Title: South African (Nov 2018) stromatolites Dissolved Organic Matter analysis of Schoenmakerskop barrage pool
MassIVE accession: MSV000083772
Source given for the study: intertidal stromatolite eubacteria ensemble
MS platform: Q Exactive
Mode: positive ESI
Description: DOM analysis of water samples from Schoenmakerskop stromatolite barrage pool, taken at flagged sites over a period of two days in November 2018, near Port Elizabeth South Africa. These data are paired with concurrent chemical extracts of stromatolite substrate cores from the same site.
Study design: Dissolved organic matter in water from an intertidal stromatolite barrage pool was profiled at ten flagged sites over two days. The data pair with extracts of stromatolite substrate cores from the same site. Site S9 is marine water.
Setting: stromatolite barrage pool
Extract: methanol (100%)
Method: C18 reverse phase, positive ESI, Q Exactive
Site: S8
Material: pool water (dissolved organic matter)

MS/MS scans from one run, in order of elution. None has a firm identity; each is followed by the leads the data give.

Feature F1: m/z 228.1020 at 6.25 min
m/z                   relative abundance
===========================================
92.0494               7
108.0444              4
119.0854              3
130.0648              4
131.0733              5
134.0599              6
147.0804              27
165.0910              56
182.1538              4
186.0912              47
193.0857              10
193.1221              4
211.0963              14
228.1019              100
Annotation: Ion formula C14H14NO2+; adduct and structure open.
Peaks: 92.0494 = C6H6N+; 108.0444 = C6H6NO+; 119.0854 = C9H11+; 130.0648 = C9H8N+; 134.0599 = C8H8NO+; 147.0804 = C10H11O+; 186.0912 = C12H12NO+; 228.1019 = C14H14NO2+ precursor

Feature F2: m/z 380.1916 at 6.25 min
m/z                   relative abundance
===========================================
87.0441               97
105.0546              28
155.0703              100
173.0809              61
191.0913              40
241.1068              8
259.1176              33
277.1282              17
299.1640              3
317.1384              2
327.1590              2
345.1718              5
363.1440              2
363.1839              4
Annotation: [M+NH4]+ of C16H26O9, probably CC(O)CC(=O)OC(C)CC(=O)OC(C)CC(=O)OC(C)CC(=O)O.
Candidates for C16H26O9 [M+NH4]+, with the chance of each: CC(O)CC(=O)OC(C)CC(=O)OC(C)CC(=O)OC(C)CC(=O)O, p=71%; something else, p=29%
Peaks: 87.0441 = C4H7O2+; 105.0546 = C4H9O3+; 155.0703 = C8H11O3+; 173.0809 = C8H13O4+; 191.0913 = C8H15O5+; 259.1176 = C12H19O6+; 277.1282 = C12H21O7+

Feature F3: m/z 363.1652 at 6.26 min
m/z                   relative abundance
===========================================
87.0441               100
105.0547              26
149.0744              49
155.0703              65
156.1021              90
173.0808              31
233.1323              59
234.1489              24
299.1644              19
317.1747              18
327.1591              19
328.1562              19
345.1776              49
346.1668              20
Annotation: Tentatively CC(O)CC(=O)OC(C)CC(=O)OC(C)CC(=O)OC(C)CC(=O)O (C16H26O9, [M+H]+).

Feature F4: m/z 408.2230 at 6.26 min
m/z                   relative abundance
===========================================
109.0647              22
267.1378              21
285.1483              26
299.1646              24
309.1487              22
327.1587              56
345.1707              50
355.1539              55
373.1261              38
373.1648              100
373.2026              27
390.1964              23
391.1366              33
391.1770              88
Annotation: Ion formula C18H34NO9+; adduct and structure open. A better scan would help confirm this. Some main peaks are unassigned, so the spectrum may be mixed.

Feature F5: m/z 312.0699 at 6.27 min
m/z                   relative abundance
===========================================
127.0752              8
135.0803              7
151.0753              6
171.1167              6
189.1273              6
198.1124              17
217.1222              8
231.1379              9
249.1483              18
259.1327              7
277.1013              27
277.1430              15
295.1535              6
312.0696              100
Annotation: [M+H]+ of C17H11ClFN3; a weak lead is Fc1ccccc1C1=NCc2nccn2-c2ccc(Cl)cc21 or something close to it.

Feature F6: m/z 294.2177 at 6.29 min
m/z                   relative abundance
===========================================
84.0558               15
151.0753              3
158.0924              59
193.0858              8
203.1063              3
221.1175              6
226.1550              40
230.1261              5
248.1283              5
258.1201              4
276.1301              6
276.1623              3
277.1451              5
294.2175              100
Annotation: Mass differences fit C5H8 to 226.1550. By mass alone: 158.0924 C6H12N3O2+, 84.0558 C3H6N3+. Ranked ion formulas (unconfirmed): C16H28N3O2+ 0.18.

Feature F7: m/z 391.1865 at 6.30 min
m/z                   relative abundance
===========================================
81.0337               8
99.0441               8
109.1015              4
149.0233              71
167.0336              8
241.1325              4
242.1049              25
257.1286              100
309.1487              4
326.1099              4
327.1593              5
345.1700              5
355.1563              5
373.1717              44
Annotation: By mass alone: 99.0441 C5H7O2+, 81.0337 C5H5O+.

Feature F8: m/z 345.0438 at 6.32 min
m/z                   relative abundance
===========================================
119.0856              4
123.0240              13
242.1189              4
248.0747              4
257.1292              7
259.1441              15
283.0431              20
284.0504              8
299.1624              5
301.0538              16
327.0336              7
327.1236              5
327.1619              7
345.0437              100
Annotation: Ion formula probably C17H11ClFN2O3+. A better scan would help confirm this.

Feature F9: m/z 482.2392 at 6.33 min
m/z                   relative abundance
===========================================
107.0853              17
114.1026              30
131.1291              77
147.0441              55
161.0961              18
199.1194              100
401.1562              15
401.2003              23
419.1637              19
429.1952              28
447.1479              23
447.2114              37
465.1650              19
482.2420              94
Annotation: By mass alone: 131.1291 C5H15N4+, 114.1026 C5H12N3+, 107.0853 C8H11+.

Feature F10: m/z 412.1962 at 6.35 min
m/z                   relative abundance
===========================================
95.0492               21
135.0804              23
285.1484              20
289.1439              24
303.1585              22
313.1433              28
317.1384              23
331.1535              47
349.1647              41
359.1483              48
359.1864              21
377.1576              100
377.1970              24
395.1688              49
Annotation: Ion C20H30NO8+, likely [M+NH4]+ of C20H26O8; structure open.
Peaks: 95.0492 = C6H7O+; 285.1484 = C18H21O3+; 289.1439 = C17H21O4+; 303.1585 = C18H23O4+; 313.1433 = C19H21O4+; 317.1384 = C18H21O5+; 331.1535 = C19H23O5+; 349.1647 = C19H25O6+; 359.1483 = C20H23O6+; 395.1688 = C20H27O8+

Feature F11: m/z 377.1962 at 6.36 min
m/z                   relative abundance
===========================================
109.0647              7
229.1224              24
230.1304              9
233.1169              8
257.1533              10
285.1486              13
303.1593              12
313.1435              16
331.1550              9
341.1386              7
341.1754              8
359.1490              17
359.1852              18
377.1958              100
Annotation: Ion C21H29O6+, likely [M+H]+ of C21H28O6; structure open.
Peaks: 109.0647 = C7H9O+; 229.1224 = C15H17O2+; 230.1304 = C15H18O2+•; 233.1169 = C14H17O3+; 257.1533 = C17H21O2+; 285.1486 = C18H21O3+; 303.1593 = C18H23O4+; 313.1435 = C19H21O4+; 331.1550 = C19H23O5+; 341.1754 = C21H25O4+; 359.1852 = C21H27O5+; 377.1958 = C21H29O6+ precursor

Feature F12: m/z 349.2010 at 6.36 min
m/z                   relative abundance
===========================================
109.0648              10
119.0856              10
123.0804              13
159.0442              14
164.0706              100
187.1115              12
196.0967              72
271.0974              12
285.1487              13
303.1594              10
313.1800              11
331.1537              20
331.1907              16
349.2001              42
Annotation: Ion C20H29O5+, likely [M+H]+ of C20H28O5; structure open.

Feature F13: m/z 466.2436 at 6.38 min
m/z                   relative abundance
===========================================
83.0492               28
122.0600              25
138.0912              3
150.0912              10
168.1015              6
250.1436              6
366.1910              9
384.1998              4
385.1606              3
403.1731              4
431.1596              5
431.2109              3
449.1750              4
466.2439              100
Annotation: Ion formula probably C24H36NO8+.
Peaks: 83.0492 = C5H7O+; 122.0600 = C7H8NO+; 138.0912 = C8H12NO+; 150.0912 = C9H12NO+; 168.1015 = C9H14NO2+; 250.1436 = C14H20NO3+; 366.1910 = C19H28NO6+; 466.2439 = C24H36NO8+ precursor

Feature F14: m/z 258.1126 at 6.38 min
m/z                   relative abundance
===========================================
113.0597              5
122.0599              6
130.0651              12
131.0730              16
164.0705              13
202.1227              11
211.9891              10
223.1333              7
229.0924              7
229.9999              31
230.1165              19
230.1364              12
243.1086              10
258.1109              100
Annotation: Ion formula probably C15H16NO3+. A better scan would help confirm this.

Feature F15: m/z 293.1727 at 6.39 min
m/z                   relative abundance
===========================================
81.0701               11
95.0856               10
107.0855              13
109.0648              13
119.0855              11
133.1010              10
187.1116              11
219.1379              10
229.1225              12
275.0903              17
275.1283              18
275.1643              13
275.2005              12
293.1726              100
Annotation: Ion C15H26NaO4+, likely [M+Na]+ of C15H26O4; structure open. This ion alone may not settle the call.
Peaks: 81.0701 = C6H9+; 95.0856 = C7H11+; 107.0855 = C8H11+; 109.0648 = C7H9O+; 119.0855 = C9H11+; 187.1116 = C13H15O+; 219.1379 = C14H19O2+; 293.1726 = C15H26NaO4+ precursor
